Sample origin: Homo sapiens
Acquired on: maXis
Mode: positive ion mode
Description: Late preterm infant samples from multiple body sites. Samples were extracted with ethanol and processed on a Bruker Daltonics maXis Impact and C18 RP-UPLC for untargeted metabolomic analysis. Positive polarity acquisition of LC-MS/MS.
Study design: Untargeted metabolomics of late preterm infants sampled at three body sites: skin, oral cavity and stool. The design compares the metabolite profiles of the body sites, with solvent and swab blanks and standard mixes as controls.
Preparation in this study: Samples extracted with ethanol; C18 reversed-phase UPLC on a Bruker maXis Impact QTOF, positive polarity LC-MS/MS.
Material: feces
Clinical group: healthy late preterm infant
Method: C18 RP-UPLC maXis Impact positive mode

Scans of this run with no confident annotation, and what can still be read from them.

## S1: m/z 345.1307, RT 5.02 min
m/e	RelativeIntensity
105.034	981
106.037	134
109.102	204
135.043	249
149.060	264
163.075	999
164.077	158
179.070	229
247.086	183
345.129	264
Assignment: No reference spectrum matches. No formula scored well. Fragments with one fitting formula: 109.102 C8H13+.

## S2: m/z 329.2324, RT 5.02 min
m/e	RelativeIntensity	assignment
105.034	321	C7H5O+
109.102	271	C8H13+
139.111	404
149.060	999	C9H9O2+
151.113	160	C10H15O+
155.107	241	C9H15O2+
157.122	467	C9H17O2+
193.122	188
211.133	156	C12H19O3+
293.210	383	C18H29O3+ (2 H2O lost)
Assignment: A weak lead: FA 18:2;O3, C18H32O5, [M+H]+. Estimated probability 0.57.

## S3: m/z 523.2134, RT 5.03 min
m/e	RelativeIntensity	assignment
117.070	198	C9H9+
201.127	209
283.130	158	C16H20NaO3+
343.150	186	C18H24NaO5+
403.172	353	C20H28NaO7+
463.192	855	C22H32NaO9+ (C2H4O2 lost)
464.195	227
521.307	186
521.339	131
523.214	999	C24H36NaO11+ precursor
Assignment: Likely formula C24H36O11 ([M+Na]+, ion C24H36NaO11+). Estimated probability 0.89.

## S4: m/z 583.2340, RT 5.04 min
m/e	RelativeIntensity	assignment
143.085	236	C11H11+
159.116	74
201.127	264
343.150	112	C18H24NaO5+
403.170	240
463.193	439	C22H32NaO9+
464.195	114
523.213	764	C24H36NaO11+ (C2H4O2 lost)
524.217	186
583.234	999	C26H40NaO13+ precursor
Assignment: Tentative composition C26H40NaO13+. Estimated probability 0.58.

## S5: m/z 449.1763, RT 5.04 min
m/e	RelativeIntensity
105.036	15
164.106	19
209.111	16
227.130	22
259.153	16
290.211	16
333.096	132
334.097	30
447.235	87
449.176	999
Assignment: Tentative composition C21H30NaO9+. This scan alone may not settle the call.

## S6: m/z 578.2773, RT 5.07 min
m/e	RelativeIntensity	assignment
143.086	712	C11H11+
159.118	235	C12H15+
201.128	874	C14H17O+
261.108	619
261.148	322	C16H21O3+
337.104	999
338.106	294
463.192	292
523.210	432
575.314	384
Assignment: Tentative composition C26H44NO13+. This scan alone may not settle the call. Estimated probability 0.83.

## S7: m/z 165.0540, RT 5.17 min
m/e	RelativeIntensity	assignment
77.041	130
93.033	49	C6H5O+ (C3H4O2 lost)
95.049	85	C6H7O+ (C3H2O2 lost)
105.035	221
106.037	67
111.043	100
121.028	999	C7H5O2+ (C2H4O lost)
122.033	98
165.053	102	C9H9O3+ precursor
Assignment: Composition C9H9O3+; not identified further. This scan alone may not settle the call. Estimated probability 0.92.

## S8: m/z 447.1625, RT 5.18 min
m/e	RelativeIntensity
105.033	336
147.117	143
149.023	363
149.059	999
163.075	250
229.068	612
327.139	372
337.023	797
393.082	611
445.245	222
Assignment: Tentative composition C23H27O9+. This ion alone may not settle the call. Much of the strong signal is not assigned to this ion.

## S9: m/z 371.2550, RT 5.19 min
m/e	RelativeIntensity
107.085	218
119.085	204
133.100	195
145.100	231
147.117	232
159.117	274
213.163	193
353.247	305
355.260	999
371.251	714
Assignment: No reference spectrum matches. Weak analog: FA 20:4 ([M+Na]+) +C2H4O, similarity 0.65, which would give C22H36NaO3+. Ranked ion formulas (unconfirmed): C22H36NaO3+ (96% of fragment height). Fragments with one fitting formula: 147.117 C11H15+, 107.085 C8H11+.

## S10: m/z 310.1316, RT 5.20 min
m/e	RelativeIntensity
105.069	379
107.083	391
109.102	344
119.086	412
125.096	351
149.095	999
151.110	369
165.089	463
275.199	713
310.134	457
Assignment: Tentative composition C15H20NO6+. This spectrum alone may not be enough to confirm it.

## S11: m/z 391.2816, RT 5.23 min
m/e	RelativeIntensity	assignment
105.070	106	C8H9+
119.085	115	C9H11+
133.101	110	C10H13+
145.100	163	C11H13+
147.116	151	C11H15+
159.117	180	C12H15+
161.131	159
213.163	310
355.262	999	C24H35O2+ (2 H2O lost)
356.264	237
Assignment: Tentative composition C24H39O4+. Likely class: Steroids and steroid derivatives. This scan alone may not settle the call. Estimated probability 0.87.
Candidates, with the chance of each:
- CC(CCC(=O)O)C1CCC2C3CC(=O)C4CC(O)CCC4(C)C3CCC12C as [M+H]+ (0.13)
- 3beta,7beta-Dihydroxychol-5-en-24-oic Acid, CC(CCC(=O)O)C1CCC2C3C(O)C=C4CC(O)CCC4(C)C3CCC12C as [M+H]+ (0.05)
- Muricholic acid, CC(CCC(=O)O)C1CCC2C3C(O)C(O)C4CC(O)CCC4(C)C3CCC12C as [M+H-H2O]+ (0.03)
- 12alpha-hydroxy-3-oxo-5beta-cholan-24-oate, CC(CCC(=O)O)C1CCC2C3CCC4CC(=O)CCC4(C)C3CC(O)C12C as [M+H]+ (0.03)
- none of these (0.76)

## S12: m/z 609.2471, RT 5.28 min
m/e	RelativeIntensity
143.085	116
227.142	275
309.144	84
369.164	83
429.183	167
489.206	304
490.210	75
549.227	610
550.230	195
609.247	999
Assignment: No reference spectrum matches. No formula scored well. Mass differences fit C2H4O2 to 549.227, C6H12O6 to 429.183.

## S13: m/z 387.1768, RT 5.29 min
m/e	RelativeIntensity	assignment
85.029	87	C4H5O2+
93.070	81	C7H9+
105.070	999	C8H9+
106.072	84
121.065	170	C8H9O+
121.101	92	C9H13+
145.099	61
159.115	68
337.252	89
355.259	170
Assignment: Tentative composition C20H28NaO6+. Estimated probability 0.51.

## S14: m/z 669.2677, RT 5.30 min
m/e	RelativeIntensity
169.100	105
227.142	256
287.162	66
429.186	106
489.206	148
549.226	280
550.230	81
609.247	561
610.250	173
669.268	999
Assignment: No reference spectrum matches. No formula scored well. Mass differences fit C2H4O2 to 609.247, C6H12O6 to 489.206.

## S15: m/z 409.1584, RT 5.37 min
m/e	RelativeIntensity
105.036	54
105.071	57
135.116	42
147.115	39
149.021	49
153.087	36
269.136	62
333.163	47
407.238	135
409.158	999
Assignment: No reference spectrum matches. No formula scored well. Fragments with one fitting formula: 105.071 C8H9+.

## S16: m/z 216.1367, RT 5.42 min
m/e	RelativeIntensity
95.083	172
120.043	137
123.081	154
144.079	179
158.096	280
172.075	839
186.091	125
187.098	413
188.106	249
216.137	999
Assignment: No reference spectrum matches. No formula scored well. Mass differences fit C2H4 to 188.106.

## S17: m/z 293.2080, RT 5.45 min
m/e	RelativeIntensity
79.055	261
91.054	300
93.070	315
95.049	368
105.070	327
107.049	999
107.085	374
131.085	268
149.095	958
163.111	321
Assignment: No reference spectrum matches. No formula scored well. Fragments with one fitting formula: 93.070 C7H9+, 91.054 C7H7+, 79.055 C6H7+. Often a marker: 91.054 (benzyl or tropylium); isomers are possible.

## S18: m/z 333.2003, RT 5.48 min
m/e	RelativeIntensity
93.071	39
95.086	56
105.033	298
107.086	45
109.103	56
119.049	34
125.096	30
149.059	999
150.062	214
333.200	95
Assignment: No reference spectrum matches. No formula scored well. Fragments with one fitting formula: 109.103 C8H13+, 95.086 C7H11+.

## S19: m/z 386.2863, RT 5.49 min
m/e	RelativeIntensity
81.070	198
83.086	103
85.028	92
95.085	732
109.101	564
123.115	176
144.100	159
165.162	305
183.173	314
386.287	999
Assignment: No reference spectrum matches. No formula scored well. Fragments with one fitting formula: 83.086 C6H11+, 81.070 C6H9+.

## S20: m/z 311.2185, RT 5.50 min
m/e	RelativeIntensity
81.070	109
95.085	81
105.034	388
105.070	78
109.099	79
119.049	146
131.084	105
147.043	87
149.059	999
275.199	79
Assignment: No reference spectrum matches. No formula scored well. Fragments with one fitting formula: 105.070 C8H9+, 81.070 C6H9+.

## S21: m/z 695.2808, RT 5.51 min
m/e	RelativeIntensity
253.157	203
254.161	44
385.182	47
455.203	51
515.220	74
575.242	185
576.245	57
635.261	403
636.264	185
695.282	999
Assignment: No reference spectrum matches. No formula scored well. Mass differences fit C2H4O2 to 635.261, C6H12O6 to 515.220.

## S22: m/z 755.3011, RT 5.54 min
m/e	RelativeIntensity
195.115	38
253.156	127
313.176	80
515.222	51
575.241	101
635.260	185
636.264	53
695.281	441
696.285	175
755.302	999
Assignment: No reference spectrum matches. No formula scored well. Mass differences fit C2H4O2 to 695.281, C6H12O6 to 575.241.

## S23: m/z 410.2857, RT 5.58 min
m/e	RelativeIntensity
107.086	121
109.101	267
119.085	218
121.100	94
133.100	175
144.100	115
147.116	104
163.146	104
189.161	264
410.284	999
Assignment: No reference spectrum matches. No formula scored well. Fragments with one fitting formula: 107.086 C8H11+.

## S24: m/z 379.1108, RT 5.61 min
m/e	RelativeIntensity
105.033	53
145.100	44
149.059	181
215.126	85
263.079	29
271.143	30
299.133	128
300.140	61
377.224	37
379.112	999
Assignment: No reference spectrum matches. No formula scored well.

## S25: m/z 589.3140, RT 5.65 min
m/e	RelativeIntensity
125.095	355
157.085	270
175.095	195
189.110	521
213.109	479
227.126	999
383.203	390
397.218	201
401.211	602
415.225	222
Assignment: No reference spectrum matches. No formula scored well.

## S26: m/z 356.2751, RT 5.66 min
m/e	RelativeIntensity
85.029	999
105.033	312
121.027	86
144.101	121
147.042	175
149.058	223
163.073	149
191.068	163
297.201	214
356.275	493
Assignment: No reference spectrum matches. No formula scored well. Mass differences fit C3H9N to 297.201. Fragments with one fitting formula: 85.029 C4H5O2+.

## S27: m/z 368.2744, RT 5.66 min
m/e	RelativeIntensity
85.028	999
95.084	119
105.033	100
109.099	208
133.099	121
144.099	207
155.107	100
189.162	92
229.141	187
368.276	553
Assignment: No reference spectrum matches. No formula scored well. Fragments with one fitting formula: 85.028 C4H5O2+.

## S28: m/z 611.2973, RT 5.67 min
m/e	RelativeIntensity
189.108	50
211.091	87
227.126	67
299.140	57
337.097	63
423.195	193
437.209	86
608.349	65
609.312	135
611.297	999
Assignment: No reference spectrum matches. No formula scored well.

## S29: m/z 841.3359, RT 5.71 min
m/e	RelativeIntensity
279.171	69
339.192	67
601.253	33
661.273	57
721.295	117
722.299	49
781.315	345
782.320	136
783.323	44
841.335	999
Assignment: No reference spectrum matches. No formula scored well. Mass differences fit C2H4O2 to 781.315, C6H12O6 to 661.273.

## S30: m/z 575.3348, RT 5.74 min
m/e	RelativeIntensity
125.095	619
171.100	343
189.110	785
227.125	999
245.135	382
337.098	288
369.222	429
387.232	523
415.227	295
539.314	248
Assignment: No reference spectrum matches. No formula scored well. Mass differences fit 2 H2O to 539.314.

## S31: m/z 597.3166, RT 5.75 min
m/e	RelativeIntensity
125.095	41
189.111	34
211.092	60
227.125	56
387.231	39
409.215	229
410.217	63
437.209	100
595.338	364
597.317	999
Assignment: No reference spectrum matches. No formula scored well.

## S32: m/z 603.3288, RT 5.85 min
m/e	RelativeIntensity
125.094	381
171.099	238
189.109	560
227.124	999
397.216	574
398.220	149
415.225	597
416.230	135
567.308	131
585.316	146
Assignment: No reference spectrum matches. No formula scored well. Mass differences fit H2O to 585.316, 2 H2O to 567.308.

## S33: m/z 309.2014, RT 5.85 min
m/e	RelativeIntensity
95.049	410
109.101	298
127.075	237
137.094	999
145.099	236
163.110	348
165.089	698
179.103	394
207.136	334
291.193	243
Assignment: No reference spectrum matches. No formula scored well. Mass differences fit H2O to 291.193.

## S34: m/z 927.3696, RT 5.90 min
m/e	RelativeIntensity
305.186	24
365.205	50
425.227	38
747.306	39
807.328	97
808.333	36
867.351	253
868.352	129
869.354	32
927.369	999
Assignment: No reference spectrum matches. No formula scored well. Mass differences fit C2H4O2 to 867.351, C6H12O6 to 747.306.
